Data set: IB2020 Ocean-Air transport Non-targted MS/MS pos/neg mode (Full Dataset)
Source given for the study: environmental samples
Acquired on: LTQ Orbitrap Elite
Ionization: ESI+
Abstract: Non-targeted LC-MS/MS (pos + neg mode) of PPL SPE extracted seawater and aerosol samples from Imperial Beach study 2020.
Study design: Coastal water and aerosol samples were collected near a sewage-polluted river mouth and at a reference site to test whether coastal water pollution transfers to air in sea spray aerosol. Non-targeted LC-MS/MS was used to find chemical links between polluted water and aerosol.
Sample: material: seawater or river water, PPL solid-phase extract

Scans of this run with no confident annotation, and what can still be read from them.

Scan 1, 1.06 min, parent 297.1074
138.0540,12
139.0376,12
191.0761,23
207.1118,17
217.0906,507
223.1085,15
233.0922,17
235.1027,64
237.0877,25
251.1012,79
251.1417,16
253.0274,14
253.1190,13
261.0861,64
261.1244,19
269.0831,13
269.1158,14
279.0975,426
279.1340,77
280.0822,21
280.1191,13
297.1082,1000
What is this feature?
Mass differences fit 2 H2O to 261.0861, CH2O2 to 251.1012.

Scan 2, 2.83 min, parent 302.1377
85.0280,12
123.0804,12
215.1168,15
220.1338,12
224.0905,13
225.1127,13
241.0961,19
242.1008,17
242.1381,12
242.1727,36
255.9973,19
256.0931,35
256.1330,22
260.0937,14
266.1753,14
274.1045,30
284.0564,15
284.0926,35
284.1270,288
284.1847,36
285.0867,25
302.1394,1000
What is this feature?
Mass differences fit H2O to 284.1270. Ranked ion formulas (unconfirmed): C17H20NO4+ 0.69. If right, neutral C17H19NO4, [M+H]+. Assuming C17H20NO4+: fragments: 284.1270 C17H18NO3+, 224.0905 C11H14NO4+, 123.0804 C8H11O+, 85.0280 C4H5O2+.

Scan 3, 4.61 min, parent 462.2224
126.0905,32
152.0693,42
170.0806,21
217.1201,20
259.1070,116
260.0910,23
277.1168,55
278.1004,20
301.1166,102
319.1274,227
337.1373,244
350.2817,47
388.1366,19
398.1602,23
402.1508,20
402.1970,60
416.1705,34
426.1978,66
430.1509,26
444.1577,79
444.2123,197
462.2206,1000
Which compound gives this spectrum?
Best ion formula, uncertain: C23H32N3O7+. Confidence 0.66.
Peaks:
462.2206: C23H32N3O7+ (precursor)
388.1366: C20H22NO7+ (loss of C3H10N2)
337.1373: C16H21N2O6+ (loss of C7H11NO)
319.1274: C16H19N2O5+ (loss of C7H13NO2)
301.1166: C16H17N2O4+ (loss of C7H15NO3)
278.1004: C14H16NO5+ (loss of C9H16N2O2)
277.1168: C14H17N2O4+ (loss of C9H15NO3)
260.0910: C14H14NO4+
259.1070: C14H15N2O3+
217.1201: C14H17O2+
170.0806: C8H12NO3+
152.0693: C8H10NO2+
126.0905: C7H12NO+
